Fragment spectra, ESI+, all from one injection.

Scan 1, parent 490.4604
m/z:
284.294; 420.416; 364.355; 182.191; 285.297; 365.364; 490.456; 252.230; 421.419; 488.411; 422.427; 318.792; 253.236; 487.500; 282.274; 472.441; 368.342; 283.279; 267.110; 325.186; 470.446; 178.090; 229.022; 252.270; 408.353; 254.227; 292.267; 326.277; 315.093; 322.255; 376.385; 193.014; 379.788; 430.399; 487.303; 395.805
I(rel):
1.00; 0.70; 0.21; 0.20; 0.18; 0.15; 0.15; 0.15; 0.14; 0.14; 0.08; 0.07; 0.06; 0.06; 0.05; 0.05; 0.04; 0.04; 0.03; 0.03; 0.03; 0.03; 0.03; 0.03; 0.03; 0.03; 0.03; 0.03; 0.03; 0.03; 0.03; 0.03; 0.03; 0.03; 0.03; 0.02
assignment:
C18H38NO+; -; C24H46NO+ (loss of C8H14O); C12H24N+; -; -; C32H60NO2+ (precursor); -; -; -; -; -; -; -; -; -; -; -; -; -; -; -; -; -; -; -; -; -; -; -; -; -; -; -; -; -
Call: Best ion formula, uncertain: C32H60NO2+. A better scan would help confirm this. Eluted at 10.2 min.

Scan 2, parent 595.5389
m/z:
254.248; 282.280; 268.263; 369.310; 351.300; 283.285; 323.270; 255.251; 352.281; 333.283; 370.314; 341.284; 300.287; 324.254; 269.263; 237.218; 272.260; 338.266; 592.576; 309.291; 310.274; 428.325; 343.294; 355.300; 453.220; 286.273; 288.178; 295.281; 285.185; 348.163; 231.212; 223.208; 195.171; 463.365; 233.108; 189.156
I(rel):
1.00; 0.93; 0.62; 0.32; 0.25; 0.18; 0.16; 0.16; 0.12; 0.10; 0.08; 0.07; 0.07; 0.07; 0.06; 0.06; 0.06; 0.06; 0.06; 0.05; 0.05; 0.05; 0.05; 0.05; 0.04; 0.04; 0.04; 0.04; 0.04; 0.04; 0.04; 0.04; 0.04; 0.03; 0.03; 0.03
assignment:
C16H32NO+; C18H36NO+; C17H34NO+; C21H41N2O3+; C21H39N2O2+; -; C19H35N2O2+; -; -; -; -; -; -; C19H34NO3+; -; -; -; -; -; C19H37N2O+; C19H36NO2+; -; C19H39N2O3+; -; -; C17H36NO2+; -; -; C19H25O2+; -; -; -; -; -; -; -
Call: A weak lead: Cer 36:3;O3, C36H67NO4, [M+NH4]+. A better scan would help confirm this. Eluted at 10.7 min.

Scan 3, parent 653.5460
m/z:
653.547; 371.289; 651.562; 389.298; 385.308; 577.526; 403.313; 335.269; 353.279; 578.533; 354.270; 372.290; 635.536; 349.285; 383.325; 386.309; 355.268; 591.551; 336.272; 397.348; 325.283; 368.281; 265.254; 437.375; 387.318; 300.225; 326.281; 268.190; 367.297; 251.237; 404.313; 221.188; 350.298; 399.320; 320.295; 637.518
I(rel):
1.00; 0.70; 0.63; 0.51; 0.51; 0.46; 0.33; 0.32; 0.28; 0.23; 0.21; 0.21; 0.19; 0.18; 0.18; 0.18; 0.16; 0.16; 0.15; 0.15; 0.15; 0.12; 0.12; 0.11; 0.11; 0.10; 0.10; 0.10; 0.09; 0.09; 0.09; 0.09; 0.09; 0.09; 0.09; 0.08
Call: Best ion formula, uncertain: C38H73N2O6+. Eluted at 9.9 min.

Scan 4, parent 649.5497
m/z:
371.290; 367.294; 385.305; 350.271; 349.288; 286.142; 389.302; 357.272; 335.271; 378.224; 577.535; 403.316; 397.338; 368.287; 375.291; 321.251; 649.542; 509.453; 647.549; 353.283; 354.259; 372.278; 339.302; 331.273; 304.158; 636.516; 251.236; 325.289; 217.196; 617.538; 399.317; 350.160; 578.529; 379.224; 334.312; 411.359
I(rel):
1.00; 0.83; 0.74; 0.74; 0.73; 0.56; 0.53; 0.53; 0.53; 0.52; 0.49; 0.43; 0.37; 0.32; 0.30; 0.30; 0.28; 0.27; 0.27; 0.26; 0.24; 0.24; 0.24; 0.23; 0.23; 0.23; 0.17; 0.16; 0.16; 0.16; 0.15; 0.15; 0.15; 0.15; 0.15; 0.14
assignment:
C20H39N2O4+; C21H39N2O3+; C21H41N2O4+; C24H34N2+•; C26H37+; C17H20NO3+; C20H41N2O5+; -; -; -; -; C21H43N2O5+; -; -; -; -; -; -; -; C25H37O+; -; -; C20H39N2O2+; C21H35N2O+; -; -; C17H31O+; C24H37+; C16H25+; -; -; -; -; -; C22H40NO+; C24H47N2O3+
Call: Best ion formula, uncertain: C39H73N2O5+. This ion alone may not settle the call. Eluted at 10.2 min.

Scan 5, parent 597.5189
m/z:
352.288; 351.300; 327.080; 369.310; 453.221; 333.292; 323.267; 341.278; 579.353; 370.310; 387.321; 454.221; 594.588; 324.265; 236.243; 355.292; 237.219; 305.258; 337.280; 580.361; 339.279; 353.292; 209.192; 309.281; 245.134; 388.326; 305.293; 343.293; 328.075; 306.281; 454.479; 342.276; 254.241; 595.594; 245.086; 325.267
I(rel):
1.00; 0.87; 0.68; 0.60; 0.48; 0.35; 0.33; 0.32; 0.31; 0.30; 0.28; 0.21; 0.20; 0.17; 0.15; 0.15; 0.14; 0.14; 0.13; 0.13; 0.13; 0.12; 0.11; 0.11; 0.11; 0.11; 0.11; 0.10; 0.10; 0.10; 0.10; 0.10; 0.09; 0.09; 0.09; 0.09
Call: Best ion formula, uncertain: C35H69N2O5+. Eluted at 10.5 min.

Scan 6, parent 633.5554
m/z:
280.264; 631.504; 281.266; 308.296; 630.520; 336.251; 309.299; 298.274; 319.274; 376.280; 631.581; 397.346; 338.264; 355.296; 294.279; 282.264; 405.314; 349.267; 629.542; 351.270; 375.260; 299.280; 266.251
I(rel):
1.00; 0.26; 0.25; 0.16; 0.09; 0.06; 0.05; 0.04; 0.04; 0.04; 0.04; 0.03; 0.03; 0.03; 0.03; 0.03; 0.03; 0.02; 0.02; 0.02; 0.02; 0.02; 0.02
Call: Formula candidates: C39H73N2O4+ (score 0.09, explains 32%). Eluted at 10.6 min.

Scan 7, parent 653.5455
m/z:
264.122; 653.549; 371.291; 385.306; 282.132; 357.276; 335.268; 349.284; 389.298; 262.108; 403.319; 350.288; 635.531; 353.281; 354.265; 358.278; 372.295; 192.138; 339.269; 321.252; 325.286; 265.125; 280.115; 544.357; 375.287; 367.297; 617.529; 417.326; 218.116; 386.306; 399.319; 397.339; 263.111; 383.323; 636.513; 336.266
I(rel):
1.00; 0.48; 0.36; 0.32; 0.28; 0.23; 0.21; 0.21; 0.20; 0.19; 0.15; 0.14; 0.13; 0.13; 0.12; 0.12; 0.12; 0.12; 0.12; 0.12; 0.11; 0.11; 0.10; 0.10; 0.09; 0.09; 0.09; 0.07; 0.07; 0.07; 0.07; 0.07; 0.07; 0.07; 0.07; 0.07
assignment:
C14H18NO4+; C38H73N2O6+ (precursor); C20H39N2O4+; C21H41N2O4+; -; C19H37N2O4+; C20H35N2O2+; C21H37N2O2+; -; C14H16NO4+; -; -; -; C20H37N2O3+; C20H36NO4+; -; -; C12H18NO+; C24H35O+; -; C19H37N2O2+; -; -; -; -; C21H39N2O3+; -; -; C13H16NO2+; -; -; -; -; -; -; -
Call: Best ion formula, uncertain: C38H73N2O6+. Eluted at 10.5 min.

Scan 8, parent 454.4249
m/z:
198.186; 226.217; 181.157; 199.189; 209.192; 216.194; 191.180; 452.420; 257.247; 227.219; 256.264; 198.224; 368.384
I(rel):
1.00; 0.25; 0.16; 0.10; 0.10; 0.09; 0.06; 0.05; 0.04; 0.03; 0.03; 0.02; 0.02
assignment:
C12H24NO+; C14H28NO+; -; -; -; -; -; -; C16H33O2+ (loss of C12H23NO); -; -; -; -
Call: Ion formula C28H56NO3+; adduct and structure open. A better scan would help confirm this. Eluted at 10.2 min.

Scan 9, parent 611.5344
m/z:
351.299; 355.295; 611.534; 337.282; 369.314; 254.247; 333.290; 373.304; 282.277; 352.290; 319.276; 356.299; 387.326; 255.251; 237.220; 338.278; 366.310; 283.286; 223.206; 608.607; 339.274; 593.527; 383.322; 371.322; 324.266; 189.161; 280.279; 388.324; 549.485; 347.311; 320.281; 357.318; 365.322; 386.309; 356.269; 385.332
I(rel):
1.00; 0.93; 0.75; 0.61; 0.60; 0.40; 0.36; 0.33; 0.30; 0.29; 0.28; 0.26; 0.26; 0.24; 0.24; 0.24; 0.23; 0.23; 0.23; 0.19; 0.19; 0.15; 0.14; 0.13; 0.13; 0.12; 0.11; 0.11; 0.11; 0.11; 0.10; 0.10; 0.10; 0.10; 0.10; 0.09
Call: Best ion formula, uncertain: C36H71N2O5+. Eluted at 10.5 min.

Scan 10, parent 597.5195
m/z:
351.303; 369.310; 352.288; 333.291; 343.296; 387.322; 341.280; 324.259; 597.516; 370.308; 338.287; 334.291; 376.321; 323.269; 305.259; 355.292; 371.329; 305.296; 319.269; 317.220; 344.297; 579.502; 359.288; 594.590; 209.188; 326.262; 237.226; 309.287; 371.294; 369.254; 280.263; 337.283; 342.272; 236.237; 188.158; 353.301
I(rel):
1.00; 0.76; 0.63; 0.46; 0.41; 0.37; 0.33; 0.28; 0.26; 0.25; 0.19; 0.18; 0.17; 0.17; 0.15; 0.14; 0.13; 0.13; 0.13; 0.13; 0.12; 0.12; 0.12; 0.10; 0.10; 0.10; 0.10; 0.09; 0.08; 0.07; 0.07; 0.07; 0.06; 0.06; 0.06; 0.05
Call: Best ion formula, uncertain: C35H69N2O5+. The call may need more than this one scan. Eluted at 10.0 min.

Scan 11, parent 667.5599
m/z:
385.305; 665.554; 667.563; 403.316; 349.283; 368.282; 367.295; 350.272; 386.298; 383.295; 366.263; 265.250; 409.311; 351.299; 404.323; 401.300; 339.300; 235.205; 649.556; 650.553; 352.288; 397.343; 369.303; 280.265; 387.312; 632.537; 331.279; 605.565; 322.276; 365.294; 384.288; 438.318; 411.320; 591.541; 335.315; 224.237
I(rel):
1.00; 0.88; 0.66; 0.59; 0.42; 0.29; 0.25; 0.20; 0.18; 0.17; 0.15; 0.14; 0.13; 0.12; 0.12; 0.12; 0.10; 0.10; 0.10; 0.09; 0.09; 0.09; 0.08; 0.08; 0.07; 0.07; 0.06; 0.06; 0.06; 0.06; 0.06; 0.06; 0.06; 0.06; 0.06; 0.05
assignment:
C21H41N2O4+; -; C39H75N2O6+ (precursor); C21H43N2O5+; C21H37N2O2+; -; C21H39N2O3+; C24H34N2+•; -; -; C21H36NO4+; -; -; C21H39N2O2+; -; C21H41N2O5+; C20H39N2O2+; C16H27O+; -; -; -; C23H45N2O3+; -; C18H34NO+; -; -; -; -; -; C25H37N2+; -; -; C23H43N2O4+; -; -; C15H30N+
Call: Likely formula C39H74N2O6 ([M+H]+, ion C39H75N2O6+). Eluted at 10.2 min.

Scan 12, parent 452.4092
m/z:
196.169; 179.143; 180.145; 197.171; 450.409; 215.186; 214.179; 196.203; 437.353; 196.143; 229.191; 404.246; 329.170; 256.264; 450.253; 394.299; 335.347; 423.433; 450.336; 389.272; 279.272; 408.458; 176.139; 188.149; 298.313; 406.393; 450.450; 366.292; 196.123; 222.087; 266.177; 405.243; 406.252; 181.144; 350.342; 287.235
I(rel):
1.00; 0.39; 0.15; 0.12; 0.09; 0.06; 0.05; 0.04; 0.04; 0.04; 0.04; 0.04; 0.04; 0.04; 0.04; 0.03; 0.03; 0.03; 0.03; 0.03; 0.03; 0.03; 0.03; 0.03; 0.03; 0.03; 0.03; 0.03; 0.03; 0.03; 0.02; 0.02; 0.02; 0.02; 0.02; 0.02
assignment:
C12H22NO+; C12H19O+; -; -; -; -; -; -; -; -; -; -; -; -; -; -; -; -; -; -; -; -; -; -; -; -; -; -; -; -; -; -; -; -; -; -
Call: Probably Cer 28:2;O2, C28H53NO3, as [M+H]+. Eluted at 9.9 min.

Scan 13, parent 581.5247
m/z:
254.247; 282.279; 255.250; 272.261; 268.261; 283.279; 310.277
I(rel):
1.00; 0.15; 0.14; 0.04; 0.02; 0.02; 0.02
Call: Formula candidates: C35H69N2O4+ (score 0.44, explains 49%). Eluted at 10.4 min.

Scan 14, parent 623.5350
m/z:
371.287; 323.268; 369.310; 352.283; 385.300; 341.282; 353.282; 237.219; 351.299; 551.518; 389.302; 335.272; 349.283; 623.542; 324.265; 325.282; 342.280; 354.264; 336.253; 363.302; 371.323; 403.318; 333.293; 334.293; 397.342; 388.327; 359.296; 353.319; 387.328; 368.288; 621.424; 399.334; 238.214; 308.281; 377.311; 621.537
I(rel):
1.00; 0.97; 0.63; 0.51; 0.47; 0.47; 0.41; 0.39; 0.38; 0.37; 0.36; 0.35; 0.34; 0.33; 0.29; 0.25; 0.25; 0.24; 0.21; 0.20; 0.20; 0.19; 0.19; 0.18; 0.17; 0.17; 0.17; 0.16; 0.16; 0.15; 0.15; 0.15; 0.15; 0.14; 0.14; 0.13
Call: Ion formula C37H71N2O5+; adduct and structure open. A better scan would help confirm this. Eluted at 10.0 min.

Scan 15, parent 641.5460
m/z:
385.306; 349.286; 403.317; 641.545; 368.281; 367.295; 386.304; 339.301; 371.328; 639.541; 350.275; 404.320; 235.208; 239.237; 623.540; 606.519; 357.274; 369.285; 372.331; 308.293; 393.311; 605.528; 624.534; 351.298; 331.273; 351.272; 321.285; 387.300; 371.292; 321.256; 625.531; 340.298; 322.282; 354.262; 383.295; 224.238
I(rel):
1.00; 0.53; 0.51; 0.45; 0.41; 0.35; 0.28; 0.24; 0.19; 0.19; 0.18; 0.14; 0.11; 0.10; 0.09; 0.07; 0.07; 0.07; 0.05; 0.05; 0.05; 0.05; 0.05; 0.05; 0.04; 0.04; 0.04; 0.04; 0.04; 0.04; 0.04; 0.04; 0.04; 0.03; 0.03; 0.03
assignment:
C21H41N2O4+; C21H37N2O2+; C21H43N2O5+; -; C21H38NO4+; C21H39N2O3+; -; C20H39N2O2+; C21H43N2O3+; -; -; -; -; C16H31O+; -; -; C19H37N2O4+; -; -; -; -; -; -; -; C21H35N2O+; C18H39O6+; -; -; C20H39N2O4+; -; -; -; -; -; -; -
Call: Likely formula C37H72N2O6 ([M+H]+, ion C37H73N2O6+). Eluted at 10.2 min.

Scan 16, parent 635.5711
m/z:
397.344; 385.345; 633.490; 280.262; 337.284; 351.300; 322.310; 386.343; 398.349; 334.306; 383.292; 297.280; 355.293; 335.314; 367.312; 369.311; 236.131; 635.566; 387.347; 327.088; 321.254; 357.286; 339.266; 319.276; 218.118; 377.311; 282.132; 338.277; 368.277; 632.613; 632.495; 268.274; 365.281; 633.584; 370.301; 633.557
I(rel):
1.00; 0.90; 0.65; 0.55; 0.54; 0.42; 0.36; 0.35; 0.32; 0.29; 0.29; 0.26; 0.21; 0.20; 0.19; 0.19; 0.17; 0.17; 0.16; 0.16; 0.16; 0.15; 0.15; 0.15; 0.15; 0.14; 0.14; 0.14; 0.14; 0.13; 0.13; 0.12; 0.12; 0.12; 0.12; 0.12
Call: Best ion formula, uncertain: C39H75N2O4+. A better scan would help confirm this. Eluted at 10.5 min.

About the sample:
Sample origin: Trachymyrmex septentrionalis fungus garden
MS platform: maXis
Sample metadata: extract: dichloromethane/methanol; material: fungus garden; method: C18 reversed phase, ESI, maXis Q-TOF
Dataset: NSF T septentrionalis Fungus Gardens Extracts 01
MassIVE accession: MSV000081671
